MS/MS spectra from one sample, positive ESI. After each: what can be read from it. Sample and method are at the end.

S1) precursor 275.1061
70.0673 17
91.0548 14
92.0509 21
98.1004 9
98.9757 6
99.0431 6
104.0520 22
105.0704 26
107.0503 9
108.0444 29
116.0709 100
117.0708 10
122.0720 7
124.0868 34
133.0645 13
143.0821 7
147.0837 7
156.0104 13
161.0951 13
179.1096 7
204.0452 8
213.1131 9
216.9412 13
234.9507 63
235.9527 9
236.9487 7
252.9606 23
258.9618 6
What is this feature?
Ion C11H19N2O4S+, likely [M+H]+ of C11H18N2O4S; structure open. Observed at 2.6 min.
Structure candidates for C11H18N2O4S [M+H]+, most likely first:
CSCCC(NC=O)C(=O)N1CCCC1C(=O)O (in silico), p=0.21
something else, p=0.79

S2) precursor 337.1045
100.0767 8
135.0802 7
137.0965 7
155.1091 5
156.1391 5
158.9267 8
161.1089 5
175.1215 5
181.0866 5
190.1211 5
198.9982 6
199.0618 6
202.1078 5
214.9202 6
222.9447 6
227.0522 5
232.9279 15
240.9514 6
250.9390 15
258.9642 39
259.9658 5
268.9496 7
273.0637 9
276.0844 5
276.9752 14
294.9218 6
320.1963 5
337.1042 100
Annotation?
Ion formula probably C18H18NaO5+. This ion alone may not settle the call. Observed at 3.1 min.

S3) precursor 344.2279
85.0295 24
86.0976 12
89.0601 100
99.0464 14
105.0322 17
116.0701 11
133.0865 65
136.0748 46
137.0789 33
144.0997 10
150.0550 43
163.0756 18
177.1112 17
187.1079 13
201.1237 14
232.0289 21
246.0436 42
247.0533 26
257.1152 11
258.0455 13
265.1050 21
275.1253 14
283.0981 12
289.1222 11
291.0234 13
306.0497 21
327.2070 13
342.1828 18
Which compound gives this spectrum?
Ion formula probably C14H34NO8+. Observed at 2.6 min.

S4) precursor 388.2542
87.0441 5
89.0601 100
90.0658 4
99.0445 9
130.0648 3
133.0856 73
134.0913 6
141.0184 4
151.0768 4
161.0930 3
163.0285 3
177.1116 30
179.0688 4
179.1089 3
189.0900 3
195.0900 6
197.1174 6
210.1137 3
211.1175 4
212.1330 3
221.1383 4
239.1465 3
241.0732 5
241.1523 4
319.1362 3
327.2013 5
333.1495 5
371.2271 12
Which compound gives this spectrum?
Neutral losses: NH3 to 371.2271. [M+NH4]+ of C16H34O9, probably Octaethylene glycol, OCCOCCOCCOCCOCCOCCOCCOCCO. Observed at 2.8 min.
Structure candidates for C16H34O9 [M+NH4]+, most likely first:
Octaethylene glycol, OCCOCCOCCOCCOCCOCCOCCOCCO, p=0.88
something else, p=0.12

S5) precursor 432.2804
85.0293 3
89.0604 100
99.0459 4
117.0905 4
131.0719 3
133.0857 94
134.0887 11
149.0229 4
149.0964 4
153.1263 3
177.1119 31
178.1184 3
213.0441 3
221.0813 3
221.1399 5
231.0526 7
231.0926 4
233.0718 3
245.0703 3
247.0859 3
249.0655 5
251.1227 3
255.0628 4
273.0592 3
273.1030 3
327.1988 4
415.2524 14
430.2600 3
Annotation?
[M+NH4]+ of C18H38O10, probably Nonaethylene glycol, OCCOCCOCCOCCOCCOCCOCCOCCOCCO. Observed at 3.0 min.
Structure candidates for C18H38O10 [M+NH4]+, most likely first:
Nonaethylene glycol, OCCOCCOCCOCCOCCOCCOCCOCCOCCO, p=0.84
something else, p=0.16

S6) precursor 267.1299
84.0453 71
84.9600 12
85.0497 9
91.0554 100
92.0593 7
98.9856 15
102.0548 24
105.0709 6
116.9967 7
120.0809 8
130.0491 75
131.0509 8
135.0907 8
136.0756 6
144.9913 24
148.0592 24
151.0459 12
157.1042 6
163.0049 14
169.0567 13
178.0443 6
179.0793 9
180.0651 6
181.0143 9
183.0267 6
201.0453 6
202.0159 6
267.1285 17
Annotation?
By mass alone: 102.0548 C4H8NO2+. Observed at 2.7 min.

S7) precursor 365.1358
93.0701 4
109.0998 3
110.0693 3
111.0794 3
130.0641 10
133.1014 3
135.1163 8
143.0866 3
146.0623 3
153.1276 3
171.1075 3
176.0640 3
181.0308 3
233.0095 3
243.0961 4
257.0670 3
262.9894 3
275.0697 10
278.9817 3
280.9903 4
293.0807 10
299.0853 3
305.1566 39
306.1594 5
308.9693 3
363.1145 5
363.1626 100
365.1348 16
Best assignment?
Composition C20H22NaO5+; not identified further. This ion alone may not settle the call. Much of the strong signal is not assigned to this ion. Observed at 2.5 min.

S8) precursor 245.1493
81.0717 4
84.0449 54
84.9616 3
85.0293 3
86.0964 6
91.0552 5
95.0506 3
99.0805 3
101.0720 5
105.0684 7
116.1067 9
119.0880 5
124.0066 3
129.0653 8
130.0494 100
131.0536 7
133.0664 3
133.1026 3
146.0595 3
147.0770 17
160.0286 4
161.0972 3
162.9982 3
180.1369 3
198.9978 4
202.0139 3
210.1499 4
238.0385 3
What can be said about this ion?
[M+H]+ of C11H20N2O4, probably hexanoylglutamine, CCCCCC(=O)NC(CCC(N)=O)C(=O)O. Observed at 2.6 min.
Structure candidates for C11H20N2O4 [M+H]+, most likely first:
hexanoylglutamine, CCCCCC(=O)NC(CCC(N)=O)C(=O)O, p=0.74
something else, p=0.26

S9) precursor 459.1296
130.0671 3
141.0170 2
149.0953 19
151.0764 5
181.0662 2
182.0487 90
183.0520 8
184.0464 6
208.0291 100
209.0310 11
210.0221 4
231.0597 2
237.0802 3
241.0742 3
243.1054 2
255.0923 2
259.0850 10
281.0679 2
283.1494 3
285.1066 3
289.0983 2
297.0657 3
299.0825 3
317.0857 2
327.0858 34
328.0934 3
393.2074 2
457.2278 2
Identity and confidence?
[M+H]+ of C16H22N6O8S, probably CSc1nc(NC(=O)NC(C(=O)O)C(C)O)c2ncn(C3OC(CO)C(O)C3O)c2n1. Observed at 2.8 min.
Structure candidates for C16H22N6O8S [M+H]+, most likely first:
CSc1nc(NC(=O)NC(C(=O)O)C(C)O)c2ncn(C3OC(CO)C(O)C3O)c2n1, p=0.71
something else, p=0.29

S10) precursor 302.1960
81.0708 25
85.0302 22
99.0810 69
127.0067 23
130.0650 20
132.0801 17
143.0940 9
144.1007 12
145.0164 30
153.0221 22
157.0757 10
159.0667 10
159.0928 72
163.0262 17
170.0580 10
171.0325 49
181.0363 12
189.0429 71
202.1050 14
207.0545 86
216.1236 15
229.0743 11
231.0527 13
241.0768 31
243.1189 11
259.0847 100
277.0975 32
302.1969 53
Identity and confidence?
Ion formula probably C15H28NO5+. This scan alone may not settle the call. Much of the strong signal is not assigned to this ion. Observed at 2.9 min.

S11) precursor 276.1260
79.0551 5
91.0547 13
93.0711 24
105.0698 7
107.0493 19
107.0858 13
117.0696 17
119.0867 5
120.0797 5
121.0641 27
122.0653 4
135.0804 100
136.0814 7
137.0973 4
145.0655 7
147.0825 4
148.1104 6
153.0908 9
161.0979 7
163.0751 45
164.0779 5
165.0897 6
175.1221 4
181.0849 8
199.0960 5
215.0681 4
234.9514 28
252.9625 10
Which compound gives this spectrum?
Ion formula probably C12H22NO4S+. Observed at 2.8 min.

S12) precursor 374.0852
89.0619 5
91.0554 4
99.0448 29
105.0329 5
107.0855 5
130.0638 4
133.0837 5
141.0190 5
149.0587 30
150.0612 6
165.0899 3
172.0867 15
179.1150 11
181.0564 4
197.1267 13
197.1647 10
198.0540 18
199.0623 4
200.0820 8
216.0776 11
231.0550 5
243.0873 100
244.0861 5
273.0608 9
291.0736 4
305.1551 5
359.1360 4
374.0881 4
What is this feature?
Neutral losses: C6H8O6 to 198.0540. Ion C16H17NNaO8+, likely [M+Na]+ of C16H17NO8; structure open. This ion alone may not settle the call. Observed at 2.8 min.

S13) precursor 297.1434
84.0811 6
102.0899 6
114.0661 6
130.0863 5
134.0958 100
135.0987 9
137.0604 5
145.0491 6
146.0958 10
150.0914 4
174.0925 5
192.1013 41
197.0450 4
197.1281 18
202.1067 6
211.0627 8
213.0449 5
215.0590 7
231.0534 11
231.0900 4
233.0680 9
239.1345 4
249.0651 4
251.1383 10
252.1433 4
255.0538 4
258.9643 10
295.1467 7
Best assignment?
Ion formula probably C14H21N2O5+. This scan alone may not settle the call. Observed at 3.0 min.

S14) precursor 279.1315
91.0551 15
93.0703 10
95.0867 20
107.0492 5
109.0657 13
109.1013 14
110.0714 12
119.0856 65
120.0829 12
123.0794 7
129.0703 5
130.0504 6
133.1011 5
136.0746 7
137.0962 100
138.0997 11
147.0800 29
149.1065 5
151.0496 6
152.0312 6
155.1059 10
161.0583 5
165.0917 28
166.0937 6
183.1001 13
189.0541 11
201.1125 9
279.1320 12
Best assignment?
Ion C12H20N2NaO4+, likely [M+Na]+ of C12H20N2O4; structure open. This scan alone may not settle the call. Observed at 3.0 min.
Structure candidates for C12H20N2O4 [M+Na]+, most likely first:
5-amino-2-(hept-2-enoylamino)-5-oxopentanoic acid, CCCCC=CC(=O)NC(CCC(N)=O)C(=O)O (in silico), p=0.11
N(2)-[(2E)-3-methylhex-2-enoyl]-glutamine, CCCC(C)=CC(=O)NC(CCC(N)=O)C(=O)O, p=0.03
something else, p=0.86

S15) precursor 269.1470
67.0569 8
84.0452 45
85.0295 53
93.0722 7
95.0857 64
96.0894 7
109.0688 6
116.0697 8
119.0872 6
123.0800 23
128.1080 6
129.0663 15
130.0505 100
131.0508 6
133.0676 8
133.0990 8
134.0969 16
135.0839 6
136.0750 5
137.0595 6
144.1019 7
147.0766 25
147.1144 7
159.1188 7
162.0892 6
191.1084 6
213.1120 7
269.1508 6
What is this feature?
Ion C13H21N2O4+, likely [M+H]+ of C13H20N2O4; structure open. Observed at 3.1 min.

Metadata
Sample origin: Homo sapiens
Mass spectrometer: impact
Sample: clinical group: non-type 1 diabetes; material: Urine; method: C18 RP-UHPLC, positive mode, Bruker Maxis Impact
Study: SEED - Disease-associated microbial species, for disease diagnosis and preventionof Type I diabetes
